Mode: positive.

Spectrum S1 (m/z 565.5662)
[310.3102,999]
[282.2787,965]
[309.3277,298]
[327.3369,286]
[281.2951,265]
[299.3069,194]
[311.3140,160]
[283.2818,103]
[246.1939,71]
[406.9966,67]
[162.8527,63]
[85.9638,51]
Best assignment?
Likely N-[2-(hexadecanoylamino)ethyl]octadecanamide, CCCCCCCCCCCCCCCCCC(=O)NCCNC(=O)CCCCCCCCCCCCCCC or a close isomer (C36H72N2O2, [M+H]+). Elutes at 9.7 min.
Possible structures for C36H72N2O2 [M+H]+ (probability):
  0.73 N-[2-(hexadecanoylamino)ethyl]octadecanamide, CCCCCCCCCCCCCCCCCC(=O)NCCNC(=O)CCCCCCCCCCCCCCC
  0.27 not listed
Assigned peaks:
  m/z 327.3369 C20H43N2O+
  m/z 310.3102 C20H40NO+
  m/z 309.3277 C20H41N2+
  m/z 299.3069 C18H39N2O+
  m/z 282.2787 C18H36NO+
  m/z 281.2951 C18H37N2+

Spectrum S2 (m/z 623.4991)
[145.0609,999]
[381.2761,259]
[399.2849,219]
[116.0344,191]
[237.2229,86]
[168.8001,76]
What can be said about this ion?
Tentative formulas, best first: C36H67N2O6+ (score 0.59, explains 81%). Under C36H67N2O6+: main product ions: 399.2849 C21H39N2O5+, 381.2761 C21H37N2O4+, 145.0609 C5H9N2O3+, 116.0344 C4H6NO3+. Elutes at 9.7 min.

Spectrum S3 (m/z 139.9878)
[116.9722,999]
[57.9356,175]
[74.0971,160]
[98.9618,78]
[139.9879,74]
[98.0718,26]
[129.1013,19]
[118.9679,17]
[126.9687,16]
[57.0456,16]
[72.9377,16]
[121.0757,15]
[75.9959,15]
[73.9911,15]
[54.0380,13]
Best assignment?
Reads as inorganic or metal-containing ion. A better scan would help confirm this. Elutes at 9.2 min.

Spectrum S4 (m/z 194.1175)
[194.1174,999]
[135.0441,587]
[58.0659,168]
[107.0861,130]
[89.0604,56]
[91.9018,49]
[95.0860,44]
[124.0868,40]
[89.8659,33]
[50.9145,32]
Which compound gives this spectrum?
Ion formula probably C11H16NO2+. Elutes at 9.0 min.
Possible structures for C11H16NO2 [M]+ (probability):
  0.47 (3-carboxyphenyl)methyl-trimethylazanium, C[N+](C)(C)Cc1cccc(C(=O)O)c1
  0.05 (4-carboxyphenyl)methyl-trimethylazanium, C[N+](C)(C)Cc1ccc(C(=O)O)cc1
  0.48 not listed
Assigned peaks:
  m/z 194.1174 precursor
  m/z 135.0441 C8H7O2+
  m/z 107.0861 C8H11+
  m/z 95.0860 C7H11+
  m/z 58.0659 C3H8N+

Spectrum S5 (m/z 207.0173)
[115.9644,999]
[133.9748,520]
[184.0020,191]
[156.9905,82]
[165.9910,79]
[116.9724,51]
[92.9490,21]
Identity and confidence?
Reads as inorganic or metal-containing ion. A better scan would help confirm this. Elutes at 9.7 min.

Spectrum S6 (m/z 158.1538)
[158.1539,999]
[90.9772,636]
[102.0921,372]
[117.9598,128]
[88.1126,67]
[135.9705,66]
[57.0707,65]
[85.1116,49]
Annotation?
C9H20NO+; most likely C9H19NO as [M+H]+. No structure assigned. Elutes at 9.1 min.

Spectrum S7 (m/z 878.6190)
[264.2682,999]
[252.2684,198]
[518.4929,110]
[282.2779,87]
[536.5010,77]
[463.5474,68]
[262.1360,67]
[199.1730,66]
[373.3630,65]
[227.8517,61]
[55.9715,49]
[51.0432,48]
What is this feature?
A weak lead: Hex2Cer 34:1;O3, C46H87NO14, [M+H]+. Elutes at 9.1 min.
Assigned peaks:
  m/z 518.4929 C34H64NO2+
  m/z 264.2682 C18H34N+
  m/z 252.2684 C17H34N+

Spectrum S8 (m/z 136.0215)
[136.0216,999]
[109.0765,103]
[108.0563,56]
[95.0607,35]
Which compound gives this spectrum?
Ion formula probably C7H6NS+. Elutes at 9.4 min.

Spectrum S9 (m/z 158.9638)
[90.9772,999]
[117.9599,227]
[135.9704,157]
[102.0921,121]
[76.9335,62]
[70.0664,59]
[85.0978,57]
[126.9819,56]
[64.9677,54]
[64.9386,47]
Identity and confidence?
Reads as inorganic or metal-containing ion. Elutes at 8.7 min.

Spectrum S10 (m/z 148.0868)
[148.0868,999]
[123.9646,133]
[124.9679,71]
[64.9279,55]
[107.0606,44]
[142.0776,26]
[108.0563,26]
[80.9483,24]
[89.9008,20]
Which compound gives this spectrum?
Ion formula probably C8H10N3+. Elutes at 9.1 min.

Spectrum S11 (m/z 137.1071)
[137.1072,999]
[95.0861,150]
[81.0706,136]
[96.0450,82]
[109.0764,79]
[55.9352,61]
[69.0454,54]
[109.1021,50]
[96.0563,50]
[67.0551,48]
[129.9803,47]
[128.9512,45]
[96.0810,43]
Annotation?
C8H13N2+; most likely C8H12N2 as [M+H]+. No structure assigned. A better scan would help confirm this. Elutes at 8.8 min.
Possible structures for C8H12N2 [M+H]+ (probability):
  0.26 2-ethyl-3,5-dimethylpyrazine, CCc1ncc(C)nc1C
  0.06 2-Methyl-3-propylpyrazine, CCCc1nccnc1C
  0.05 2-cyclobutyl-1-methylimidazole, Cn1ccnc1C1CCC1
  0.63 not listed
Assigned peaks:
  m/z 137.1072 precursor
  m/z 109.0764 C6H9N2+
  m/z 96.0810 C6H10N+
  m/z 95.0861 C7H11+
  m/z 81.0706 C6H9+
  m/z 69.0454 C3H5N2+
  m/z 67.0551 C5H7+

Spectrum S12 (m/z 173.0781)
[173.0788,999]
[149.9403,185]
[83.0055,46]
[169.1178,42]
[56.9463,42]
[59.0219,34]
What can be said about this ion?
Reads as inorganic or metal-containing ion. A better scan would help confirm this. Elutes at 8.5 min.

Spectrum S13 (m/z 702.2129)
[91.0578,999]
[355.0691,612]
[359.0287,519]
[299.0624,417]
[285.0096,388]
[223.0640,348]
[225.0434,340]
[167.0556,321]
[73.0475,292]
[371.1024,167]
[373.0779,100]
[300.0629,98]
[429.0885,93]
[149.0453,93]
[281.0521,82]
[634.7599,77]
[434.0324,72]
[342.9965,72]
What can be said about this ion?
Reads as siloxane background ion. Elutes at 9.2 min.

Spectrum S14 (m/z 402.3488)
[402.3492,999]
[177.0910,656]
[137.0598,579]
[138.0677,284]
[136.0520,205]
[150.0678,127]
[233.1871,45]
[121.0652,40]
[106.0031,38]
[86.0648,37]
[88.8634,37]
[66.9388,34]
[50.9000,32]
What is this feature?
Fragments with one fitting formula: 121.0652 C8H9O+. Tentative formulas, best first: C23H49NO2P+ (score 0.17, explains 73%). Elutes at 9.6 min.

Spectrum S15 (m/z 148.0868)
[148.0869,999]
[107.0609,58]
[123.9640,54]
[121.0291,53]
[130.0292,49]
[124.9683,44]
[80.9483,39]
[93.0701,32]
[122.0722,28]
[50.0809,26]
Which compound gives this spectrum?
Ion formula probably C8H10N3+. Elutes at 8.6 min.

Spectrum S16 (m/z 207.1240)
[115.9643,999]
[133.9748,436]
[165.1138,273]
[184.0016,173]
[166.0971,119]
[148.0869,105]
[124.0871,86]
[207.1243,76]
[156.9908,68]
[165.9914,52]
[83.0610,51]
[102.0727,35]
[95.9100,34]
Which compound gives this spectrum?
The ion is C10H15N4O+. This ion alone may not settle the call. Much of the strong signal is not assigned to this ion. Elutes at 9.0 min.

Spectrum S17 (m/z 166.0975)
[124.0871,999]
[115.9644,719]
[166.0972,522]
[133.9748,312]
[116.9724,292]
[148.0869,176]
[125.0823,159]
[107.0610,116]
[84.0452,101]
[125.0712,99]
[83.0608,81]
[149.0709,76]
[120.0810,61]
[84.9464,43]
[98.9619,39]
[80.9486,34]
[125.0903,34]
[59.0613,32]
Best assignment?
The ion is C8H12N3O+. A better scan would help confirm this. Elutes at 9.1 min.

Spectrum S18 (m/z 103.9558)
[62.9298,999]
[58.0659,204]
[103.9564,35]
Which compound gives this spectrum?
Reads as inorganic or metal-containing ion. A better scan would help confirm this. Elutes at 8.9 min.

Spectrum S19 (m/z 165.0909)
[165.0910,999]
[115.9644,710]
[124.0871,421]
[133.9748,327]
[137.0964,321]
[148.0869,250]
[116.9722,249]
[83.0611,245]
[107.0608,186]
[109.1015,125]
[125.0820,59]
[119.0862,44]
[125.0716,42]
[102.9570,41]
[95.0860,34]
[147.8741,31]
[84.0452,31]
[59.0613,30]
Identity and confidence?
Ion formula probably C10H13O2+. Elutes at 8.6 min.

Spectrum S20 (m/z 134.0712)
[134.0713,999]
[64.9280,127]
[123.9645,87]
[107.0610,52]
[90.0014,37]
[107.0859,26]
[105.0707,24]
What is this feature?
The ion is C7H8N3+. A better scan would help confirm this. Elutes at 9.0 min.

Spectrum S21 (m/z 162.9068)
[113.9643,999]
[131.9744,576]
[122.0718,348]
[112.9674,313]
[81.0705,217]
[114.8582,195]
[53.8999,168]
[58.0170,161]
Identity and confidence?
Reads as inorganic or metal-containing ion. Elutes at 9.1 min.

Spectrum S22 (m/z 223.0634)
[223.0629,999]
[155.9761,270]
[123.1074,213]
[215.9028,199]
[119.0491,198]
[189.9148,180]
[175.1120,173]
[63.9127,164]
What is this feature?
Reads as inorganic or metal-containing ion. A better scan would help confirm this. Elutes at 8.8 min.

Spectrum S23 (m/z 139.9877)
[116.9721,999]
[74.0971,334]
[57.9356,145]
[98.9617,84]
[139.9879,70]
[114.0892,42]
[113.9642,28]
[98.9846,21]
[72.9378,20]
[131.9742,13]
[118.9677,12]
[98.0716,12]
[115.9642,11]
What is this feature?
Reads as inorganic or metal-containing ion. Elutes at 8.7 min.

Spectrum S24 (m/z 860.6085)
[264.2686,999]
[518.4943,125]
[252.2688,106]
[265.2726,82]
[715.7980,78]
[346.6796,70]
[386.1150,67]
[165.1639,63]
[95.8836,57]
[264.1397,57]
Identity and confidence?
A weak lead: Hex2Cer 34:2;O2, C46H85NO13, [M+H]+. Elutes at 9.1 min.
Assigned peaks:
  m/z 518.4943 C34H64NO2+
  m/z 264.2686 C18H34N+
  m/z 264.1397 C18H18NO+
  m/z 252.2688 C17H34N+
  m/z 165.1639 C12H21+

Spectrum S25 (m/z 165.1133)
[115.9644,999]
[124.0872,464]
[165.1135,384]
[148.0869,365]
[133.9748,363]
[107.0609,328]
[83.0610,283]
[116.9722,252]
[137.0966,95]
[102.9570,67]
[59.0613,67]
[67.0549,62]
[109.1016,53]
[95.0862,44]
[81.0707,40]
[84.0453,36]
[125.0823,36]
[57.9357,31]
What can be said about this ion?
Ion formula probably C8H13N4+. Elutes at 8.5 min.

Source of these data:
Organism: Rattus norvegicus
Acquired on: Q Exactive
Run details: time: time point 3; extract: methanol-water methanol-water (1:1); latitude and longitude as deposited: 42.06 N, 87.67 W; material: feces; sleep: ad libitum; strain: Sprague Dawley; method: C18 reverse phase, positive mode, Q Exactive; treatment: control diet
Title: ONR Primary - Stool and Plasma
